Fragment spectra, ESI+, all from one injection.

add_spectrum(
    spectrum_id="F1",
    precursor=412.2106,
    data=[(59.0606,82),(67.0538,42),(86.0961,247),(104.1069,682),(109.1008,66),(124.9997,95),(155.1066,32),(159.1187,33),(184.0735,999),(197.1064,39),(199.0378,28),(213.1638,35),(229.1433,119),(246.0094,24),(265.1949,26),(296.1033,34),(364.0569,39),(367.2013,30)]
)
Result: A weak lead: LPC 9:1;O, C17H34NO8P, [M+H]+. Estimated probability 0.73.
Peaks:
- 67.0538: C5H7+
- 86.0961: C5H12N+
- 104.1069: C5H14NO+
- 109.1008: C8H13+
- 124.9997: C2H6O4P+
- 184.0735: C5H15NO4P+
- 229.1433: C12H21O4+

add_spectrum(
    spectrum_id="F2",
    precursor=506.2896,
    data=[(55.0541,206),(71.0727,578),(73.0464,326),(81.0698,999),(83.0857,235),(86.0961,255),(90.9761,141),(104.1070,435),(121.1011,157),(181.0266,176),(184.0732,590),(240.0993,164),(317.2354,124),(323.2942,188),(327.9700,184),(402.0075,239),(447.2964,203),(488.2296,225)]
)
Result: Small ions: 121.1011 C9H13+, 104.1070 C5H14NO+, 86.0961 C5H12N+, 83.0857 C6H11+, 81.0698 C6H9+, 55.0541 C4H7+. Commonly read as 104.1070 (choline), though other structures fit. No confident formula. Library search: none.

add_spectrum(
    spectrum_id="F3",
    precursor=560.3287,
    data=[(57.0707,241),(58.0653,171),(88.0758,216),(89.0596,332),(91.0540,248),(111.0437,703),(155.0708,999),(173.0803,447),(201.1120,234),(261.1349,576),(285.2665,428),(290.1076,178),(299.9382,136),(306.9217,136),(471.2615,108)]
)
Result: Small ions: 155.0708 C8H11O3+, 91.0540 C7H7+, 89.0596 C4H9O2+, 88.0758 C4H10NO+, 58.0653 C3H8N+. Commonly read as 91.0540 (benzyl or tropylium), 89.0596 (polyethylene glycol unit), though other structures fit. Formula candidates: C24H50NO13+, score 0.44. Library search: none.
